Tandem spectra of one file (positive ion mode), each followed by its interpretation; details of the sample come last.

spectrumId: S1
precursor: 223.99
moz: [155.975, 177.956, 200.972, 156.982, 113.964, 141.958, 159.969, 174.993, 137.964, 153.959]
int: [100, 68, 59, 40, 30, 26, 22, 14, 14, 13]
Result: Reads as inorganic or metal-containing ion. Retention 11.6 min.

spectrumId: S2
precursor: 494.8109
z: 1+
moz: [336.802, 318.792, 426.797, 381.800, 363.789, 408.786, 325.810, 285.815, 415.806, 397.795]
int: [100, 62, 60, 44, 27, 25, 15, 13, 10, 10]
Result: Reads as inorganic or metal-containing ion. Retention 11.5 min.

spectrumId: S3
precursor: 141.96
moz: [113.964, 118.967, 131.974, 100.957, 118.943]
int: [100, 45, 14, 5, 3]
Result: Reads as inorganic or metal-containing ion. Retention 11.6 min.

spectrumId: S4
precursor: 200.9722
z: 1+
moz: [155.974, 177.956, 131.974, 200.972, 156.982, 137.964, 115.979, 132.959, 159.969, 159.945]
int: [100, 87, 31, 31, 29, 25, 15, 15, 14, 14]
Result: Reads as inorganic or metal-containing ion. Retention 11.6 min.

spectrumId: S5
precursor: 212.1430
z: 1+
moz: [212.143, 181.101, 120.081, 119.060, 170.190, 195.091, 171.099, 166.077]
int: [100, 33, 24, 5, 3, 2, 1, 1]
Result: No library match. Formula: undetermined. Fragments with one fitting formula: 120.081 C8H10N+. Commonly read as 120.081 (phenylalanine immonium), though other structures fit. Retention 11.5 min.

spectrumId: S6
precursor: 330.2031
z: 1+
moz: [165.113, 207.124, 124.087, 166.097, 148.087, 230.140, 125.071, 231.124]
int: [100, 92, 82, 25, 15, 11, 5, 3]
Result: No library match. Formula: undetermined. Fragments with one fitting formula: 166.097 C8H12N3O+. Retention 11.5 min.

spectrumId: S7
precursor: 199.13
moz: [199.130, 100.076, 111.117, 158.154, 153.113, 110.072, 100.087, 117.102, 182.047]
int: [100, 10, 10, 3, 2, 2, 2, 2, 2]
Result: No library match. Formula: undetermined. Fragments with one fitting formula: 153.113 C7H13N4+. Retention 11.5 min.

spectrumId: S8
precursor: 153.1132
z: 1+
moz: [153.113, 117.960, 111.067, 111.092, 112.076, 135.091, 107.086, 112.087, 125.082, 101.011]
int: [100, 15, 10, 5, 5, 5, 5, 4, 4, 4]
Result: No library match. Formula: undetermined. Fragments with one fitting formula: 112.076 C6H10NO+, 111.092 C6H11N2+. Retention 11.5 min.

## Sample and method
Organisms in the study include: Homo sapiens, Felis catus
MS platform: qExactive
This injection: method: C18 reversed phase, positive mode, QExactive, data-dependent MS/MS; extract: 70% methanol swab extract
Data set: Fermentation Festival Samples GNPS
Accession: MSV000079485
